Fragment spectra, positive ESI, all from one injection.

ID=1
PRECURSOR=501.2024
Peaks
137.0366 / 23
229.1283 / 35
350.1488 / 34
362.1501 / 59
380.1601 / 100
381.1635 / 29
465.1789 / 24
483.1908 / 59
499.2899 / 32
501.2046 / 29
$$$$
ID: Tentative formulas, best first: C21H33N4O8S+ (82% of fragment height). Mass differences fit H2O to 483.1908, 2 H2O to 465.1789. Eluted at 224 s.

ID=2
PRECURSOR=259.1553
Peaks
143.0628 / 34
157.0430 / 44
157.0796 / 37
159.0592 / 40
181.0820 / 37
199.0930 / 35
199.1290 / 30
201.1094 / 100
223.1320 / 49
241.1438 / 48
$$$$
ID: Mass differences fit H2O to 241.1438. Eluted at 223 s.

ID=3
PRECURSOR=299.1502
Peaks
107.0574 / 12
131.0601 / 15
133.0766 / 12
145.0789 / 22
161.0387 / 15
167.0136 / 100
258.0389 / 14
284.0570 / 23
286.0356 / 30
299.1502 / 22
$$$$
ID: Small ions: 131.0601 C8H7N2+. Eluted at 224 s.

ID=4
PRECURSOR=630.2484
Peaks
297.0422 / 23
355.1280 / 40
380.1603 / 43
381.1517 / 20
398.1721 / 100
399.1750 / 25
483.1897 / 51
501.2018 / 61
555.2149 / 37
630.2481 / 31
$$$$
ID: Tentative formulas, best first: C34H36N3O9+ (96% of fragment height). Mass differences fit C2H5NO2 to 555.2149. Eluted at 218 s.

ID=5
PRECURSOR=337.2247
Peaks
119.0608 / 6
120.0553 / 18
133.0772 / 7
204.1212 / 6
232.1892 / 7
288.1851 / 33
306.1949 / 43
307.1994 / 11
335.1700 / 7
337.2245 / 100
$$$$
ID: Small ions: 120.0553 C6H6N3+, 119.0608 C7H7N2+. Eluted at 214 s.

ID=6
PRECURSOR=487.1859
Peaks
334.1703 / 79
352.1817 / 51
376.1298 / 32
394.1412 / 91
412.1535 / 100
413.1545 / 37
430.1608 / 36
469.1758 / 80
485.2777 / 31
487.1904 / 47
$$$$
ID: Mass differences fit H2O to 469.1758, C2H5NO2 to 412.1535. Eluted at 219 s.

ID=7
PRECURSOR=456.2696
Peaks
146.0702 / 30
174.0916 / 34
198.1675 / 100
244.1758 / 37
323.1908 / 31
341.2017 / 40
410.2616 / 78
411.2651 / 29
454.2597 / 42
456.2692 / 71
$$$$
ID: Mass differences fit CH2O2 to 410.2616. Eluted at 218 s.

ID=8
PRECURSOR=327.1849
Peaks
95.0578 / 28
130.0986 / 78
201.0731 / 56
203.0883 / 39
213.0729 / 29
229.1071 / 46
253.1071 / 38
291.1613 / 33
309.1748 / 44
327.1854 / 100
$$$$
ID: Mass differences fit H2O to 309.1748. Eluted at 217 s.

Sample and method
Organism or sample type: Tricholoma pardinum
Acquired on: impact HD
Material: mushroom fruiting body tissue
Extract: methanol
Setting: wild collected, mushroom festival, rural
Title: Mount Pisgah Mushrooms 2019 Samples
